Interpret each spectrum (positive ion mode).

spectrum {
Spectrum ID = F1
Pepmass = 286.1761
mz = 70.066 ab = 332 / mz = 84.045 ab = 162 id = C4H6NO+ / mz = 86.097 ab = 315 / mz = 110.072 ab = 137 / mz = 130.088 ab = 116
mz = 136.078 ab = 126 / mz = 141.103 ab = 172 id = C7H13N2O+ / mz = 169.099 ab = 124 / mz = 175.117 ab = 331 / mz = 215.139 ab = 1000 id = C10H19N2O3+
}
Likely formula C13H23N3O4 ([M+H]+, ion C13H24N3O4+). A better scan would help confirm this. Observed at 36 s.

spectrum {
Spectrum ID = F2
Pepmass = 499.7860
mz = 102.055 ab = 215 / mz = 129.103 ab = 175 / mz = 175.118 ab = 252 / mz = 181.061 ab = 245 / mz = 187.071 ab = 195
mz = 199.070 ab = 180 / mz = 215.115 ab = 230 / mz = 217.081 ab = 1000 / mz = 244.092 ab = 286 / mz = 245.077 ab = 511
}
By mass alone: 102.055 C4H8NO2+. Observed at 157 s.

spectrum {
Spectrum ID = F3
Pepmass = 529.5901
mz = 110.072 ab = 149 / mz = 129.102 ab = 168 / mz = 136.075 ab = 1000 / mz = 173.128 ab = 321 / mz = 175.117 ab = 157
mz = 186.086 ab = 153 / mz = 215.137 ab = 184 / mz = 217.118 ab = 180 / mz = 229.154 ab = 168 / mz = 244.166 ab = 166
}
By mass alone: 173.128 C8H17N2O2+, 129.102 C6H13N2O+. Observed at 166 s.

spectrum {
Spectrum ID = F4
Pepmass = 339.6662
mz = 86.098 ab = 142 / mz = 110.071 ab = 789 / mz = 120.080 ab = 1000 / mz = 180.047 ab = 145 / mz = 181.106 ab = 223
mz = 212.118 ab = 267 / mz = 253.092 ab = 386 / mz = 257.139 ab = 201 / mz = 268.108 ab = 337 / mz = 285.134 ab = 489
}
By mass alone: 110.071 C5H8N3+. Commonly read as 110.071 (histidine immonium), though other structures fit. Observed at 214 s.

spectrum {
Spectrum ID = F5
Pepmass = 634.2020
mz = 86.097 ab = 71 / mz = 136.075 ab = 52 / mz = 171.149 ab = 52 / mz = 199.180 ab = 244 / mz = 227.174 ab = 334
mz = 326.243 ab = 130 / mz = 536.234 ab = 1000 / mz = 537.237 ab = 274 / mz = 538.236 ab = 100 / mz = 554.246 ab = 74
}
By mass alone: 171.149 C9H19N2O+, 86.097 C5H12N+. Observed at 234 s.

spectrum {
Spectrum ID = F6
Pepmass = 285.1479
mz = 105.068 ab = 75 / mz = 107.049 ab = 1000 id = C7H7O+ / mz = 108.051 ab = 159 / mz = 121.066 ab = 99 / mz = 132.058 ab = 54
mz = 133.065 ab = 563 id = C9H9O+ / mz = 144.057 ab = 68 / mz = 145.063 ab = 59 / mz = 147.080 ab = 309 id = C10H11O+ / mz = 159.079 ab = 340
}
Tentative composition C18H21O3+. Another ion of the same compound would help confirm this. Observed at 239 s.

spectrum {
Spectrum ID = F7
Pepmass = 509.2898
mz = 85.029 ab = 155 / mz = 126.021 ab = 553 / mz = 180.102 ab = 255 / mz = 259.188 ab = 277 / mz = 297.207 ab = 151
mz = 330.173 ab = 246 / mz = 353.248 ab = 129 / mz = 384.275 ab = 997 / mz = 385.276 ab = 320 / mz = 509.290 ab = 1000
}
Not annotated. Observed at 248 s.

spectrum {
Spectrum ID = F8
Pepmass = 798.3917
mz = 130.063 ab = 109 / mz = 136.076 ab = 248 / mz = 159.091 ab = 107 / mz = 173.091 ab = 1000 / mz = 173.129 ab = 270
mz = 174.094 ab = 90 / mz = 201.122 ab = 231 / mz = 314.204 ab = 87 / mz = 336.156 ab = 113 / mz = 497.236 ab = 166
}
By mass alone: 173.091 C7H13N2O3+, 136.076 C8H10NO+. Commonly read as 136.076 (tyrosine immonium), though other structures fit. Observed at 256 s.

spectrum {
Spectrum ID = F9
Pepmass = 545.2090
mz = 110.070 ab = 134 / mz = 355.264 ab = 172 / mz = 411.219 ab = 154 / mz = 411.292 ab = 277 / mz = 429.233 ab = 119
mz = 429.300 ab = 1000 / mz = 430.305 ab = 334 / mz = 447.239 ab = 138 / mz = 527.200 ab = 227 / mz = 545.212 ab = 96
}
By mass alone: 110.070 C5H8N3+. Observed at 274 s.

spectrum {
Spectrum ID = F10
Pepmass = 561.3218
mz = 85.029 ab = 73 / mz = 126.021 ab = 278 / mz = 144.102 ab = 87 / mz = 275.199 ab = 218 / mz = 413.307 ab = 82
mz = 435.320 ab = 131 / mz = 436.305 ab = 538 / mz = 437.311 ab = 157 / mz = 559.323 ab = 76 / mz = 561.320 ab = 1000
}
By mass alone: 144.102 C7H14NO2+. Observed at 282 s.

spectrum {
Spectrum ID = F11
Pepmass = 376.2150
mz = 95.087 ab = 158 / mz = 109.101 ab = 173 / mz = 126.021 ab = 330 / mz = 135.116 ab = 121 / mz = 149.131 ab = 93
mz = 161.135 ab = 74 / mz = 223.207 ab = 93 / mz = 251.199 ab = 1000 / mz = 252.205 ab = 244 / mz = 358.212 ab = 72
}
By mass alone: 135.116 C10H15+, 109.101 C8H13+. Observed at 310 s.

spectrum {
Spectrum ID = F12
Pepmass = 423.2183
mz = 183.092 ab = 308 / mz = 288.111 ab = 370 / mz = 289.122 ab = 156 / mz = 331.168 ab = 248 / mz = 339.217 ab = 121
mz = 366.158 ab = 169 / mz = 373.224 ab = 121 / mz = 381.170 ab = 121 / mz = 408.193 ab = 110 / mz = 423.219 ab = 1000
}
Precursor loses C3H6 to 381.170. Observed at 438 s.

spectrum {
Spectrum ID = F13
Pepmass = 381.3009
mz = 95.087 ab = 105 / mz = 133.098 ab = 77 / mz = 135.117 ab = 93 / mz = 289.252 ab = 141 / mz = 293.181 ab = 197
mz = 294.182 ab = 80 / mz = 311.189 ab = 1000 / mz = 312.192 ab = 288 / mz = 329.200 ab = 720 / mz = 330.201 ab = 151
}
By mass alone: 135.117 C10H15+. Observed at 474 s.

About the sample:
Organism: Mus musculus
Instrument: impact
Study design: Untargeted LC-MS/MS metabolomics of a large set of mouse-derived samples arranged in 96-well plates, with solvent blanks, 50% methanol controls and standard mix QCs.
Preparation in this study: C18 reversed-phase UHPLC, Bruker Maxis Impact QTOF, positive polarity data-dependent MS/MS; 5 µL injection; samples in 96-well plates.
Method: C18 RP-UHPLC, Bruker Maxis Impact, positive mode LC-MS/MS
